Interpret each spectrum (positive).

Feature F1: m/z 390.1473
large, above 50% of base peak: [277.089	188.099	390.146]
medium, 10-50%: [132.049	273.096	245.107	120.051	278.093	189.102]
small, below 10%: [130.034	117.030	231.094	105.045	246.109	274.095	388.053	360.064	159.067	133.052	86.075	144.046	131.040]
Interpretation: Candidate ion formulas, none certain: C19H24N3O4S+ (score 0.39, explains 88%). RT = 3.1 min

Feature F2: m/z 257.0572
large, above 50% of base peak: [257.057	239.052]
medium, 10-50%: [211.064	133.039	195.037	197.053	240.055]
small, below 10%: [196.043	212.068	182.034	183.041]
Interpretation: Probably not a sample metabolite as such: calcium adduct ion, CaC10H14N2O2Na+. Confidence 0.64. RT = 3.0 min

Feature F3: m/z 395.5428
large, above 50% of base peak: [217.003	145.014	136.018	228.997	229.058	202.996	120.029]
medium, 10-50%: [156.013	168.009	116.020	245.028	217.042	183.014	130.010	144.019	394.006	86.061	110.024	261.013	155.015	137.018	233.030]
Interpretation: Fragments with one fitting formula: 110.024 C5H4NO2+, 86.061 C4H8NO+. RT = 2.7 min

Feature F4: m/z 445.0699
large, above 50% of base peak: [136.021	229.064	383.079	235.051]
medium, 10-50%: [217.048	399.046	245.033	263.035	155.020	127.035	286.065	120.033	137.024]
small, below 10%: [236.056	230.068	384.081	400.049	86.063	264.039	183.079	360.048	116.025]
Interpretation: Candidate ion formulas, none certain: C20H17N2O8S+ (score 0.10, explains 91%). RT = 2.8 min

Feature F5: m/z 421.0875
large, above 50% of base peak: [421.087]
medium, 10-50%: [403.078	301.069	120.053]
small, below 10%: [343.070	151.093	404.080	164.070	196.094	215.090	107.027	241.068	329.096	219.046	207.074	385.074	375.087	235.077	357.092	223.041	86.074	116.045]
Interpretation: Mass differences fit H2O to 403.078. RT = 3.1 min

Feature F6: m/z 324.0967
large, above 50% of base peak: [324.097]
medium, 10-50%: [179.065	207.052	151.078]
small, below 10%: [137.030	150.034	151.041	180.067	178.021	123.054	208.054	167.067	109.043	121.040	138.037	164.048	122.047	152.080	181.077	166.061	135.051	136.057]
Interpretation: Tentative composition C15H15N3NaO4+. This ion alone may not settle the call. Confidence 0.51. RT = 3.0 min.
Peak formulas, by exact mass: 121.040 C6H5N2O+; 178.021 C5H5N3NaO3+; 181.077 C12H9N2+; 207.052 C11H8N2NaO+; 324.097 C15H15N3NaO4+ (precursor)

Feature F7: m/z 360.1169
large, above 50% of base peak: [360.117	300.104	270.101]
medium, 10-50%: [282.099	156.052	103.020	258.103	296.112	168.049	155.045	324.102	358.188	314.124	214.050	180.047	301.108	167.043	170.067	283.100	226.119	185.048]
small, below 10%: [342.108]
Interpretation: Candidate ion formulas, none certain: C18H16F2N3O3+ (score 0.68, explains 92%); C15H20F2N3O3S+ (score 0.32, explains 92%). If right, neutral C18H15F2N3O3, [M+H]+. Under C18H16F2N3O3+: peaks explained: 300.104 C17H15FNO3+, 214.050 C12H8NO3+, 180.047 C6H8F2NO3+, 167.043 C8H5F2N2+, 155.045 C6H7N2O3+, 103.020 C4H4FO2+. RT = 3.2 min

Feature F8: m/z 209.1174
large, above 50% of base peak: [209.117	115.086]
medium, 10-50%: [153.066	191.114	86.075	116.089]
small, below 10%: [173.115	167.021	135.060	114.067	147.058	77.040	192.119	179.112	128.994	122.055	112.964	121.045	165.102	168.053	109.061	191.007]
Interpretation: Fragments with one fitting formula: 115.086 C5H11N2O+. RT = 3.1 min

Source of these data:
Sample origin: Klebsiella oxytoca
Instrument: maXis 4G
Medium: tryptic soy broth
Material: culture supernatant
Extract: solid-phase extraction, methanol eluate
Project: AMG Bloom Attack
Repository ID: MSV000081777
